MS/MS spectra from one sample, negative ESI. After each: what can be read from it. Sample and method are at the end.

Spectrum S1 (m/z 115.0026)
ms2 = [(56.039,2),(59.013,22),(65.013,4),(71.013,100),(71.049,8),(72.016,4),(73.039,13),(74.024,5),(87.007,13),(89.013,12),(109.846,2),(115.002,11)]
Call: Losses from the precursor: CO to 87.007, CO2 to 71.013. Energy setting: 27.5.

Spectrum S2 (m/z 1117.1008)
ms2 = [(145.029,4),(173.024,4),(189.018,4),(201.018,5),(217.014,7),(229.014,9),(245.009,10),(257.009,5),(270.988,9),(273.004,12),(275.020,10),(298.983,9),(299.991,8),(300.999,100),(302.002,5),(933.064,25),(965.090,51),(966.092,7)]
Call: [M-H]- of C49H34O31; a weak lead is COC(=O)c1cc(O)c(O)c(O)c1Oc1c(O)cc2c(c1O)-c1c(cc(O)c(O)c1O)C(=O)OC1C(COC2=O)OC(OC(=O)c2cc(O)c(O)c(O)c2)C2OC(=O)c3cc(O)c(O)c(O)c3-c3c(cc(O)c(O)c3O)C(=O)OC12 or something close to it. Confidence 0.51. Energy setting: 27.5.
Peak assignments: 145.029: C9H5O2- | 275.020: C13H7O7- | 933.064: C41H25O26- | 965.090: C42H29O27-

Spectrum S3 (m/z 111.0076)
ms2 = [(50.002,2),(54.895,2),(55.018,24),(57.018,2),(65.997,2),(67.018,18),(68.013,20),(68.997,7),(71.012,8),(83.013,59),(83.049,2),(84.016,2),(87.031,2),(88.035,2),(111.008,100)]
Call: Losses from the precursor: CO to 83.013, C2H2O to 68.997, CO2 to 67.018. Energy setting: 27.5.

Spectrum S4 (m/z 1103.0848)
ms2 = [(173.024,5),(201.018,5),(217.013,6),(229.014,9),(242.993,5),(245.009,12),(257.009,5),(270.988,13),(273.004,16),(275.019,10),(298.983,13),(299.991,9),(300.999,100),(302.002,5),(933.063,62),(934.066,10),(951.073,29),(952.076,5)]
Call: [M-H]- of C48H32O31; a weak lead is O=C(OC1OC2COC(=O)c3cc(O)c(O)c(O)c3-c3c(cc(O)c(O)c3O)C(=O)OC2C2OC(=O)c3cc(O)c(O)c(O)c3-c3c(cc(O)c(O)c3O)C(=O)OC12)c1cc(O)c(O)c(Oc2c(C(=O)O)cc(O)c(O)c2O)c1 or something close to it. Class: Tannins. Confidence 0.52. Energy setting: 27.5.
Peak assignments: 275.019: C13H7O7- | 933.063: C41H25O26- | 951.073: C41H27O27-

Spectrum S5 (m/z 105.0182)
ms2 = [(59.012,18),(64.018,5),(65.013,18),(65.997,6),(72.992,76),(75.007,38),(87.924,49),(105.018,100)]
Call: Losses from the precursor: CH2O to 75.007, CH4O to 72.992, CH2O2 to 59.012. Energy setting: 27.5.

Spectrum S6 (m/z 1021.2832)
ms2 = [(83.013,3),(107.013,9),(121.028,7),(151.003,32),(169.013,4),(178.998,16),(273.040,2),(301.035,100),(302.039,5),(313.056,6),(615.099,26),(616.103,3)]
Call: Best ion formula, uncertain: C46H53O26-. Confidence 0.75. Energy setting: 27.5.
Peak assignments: 301.035: C15H9O7- | 313.056: C13H13O9- | 615.099: C28H23O16-
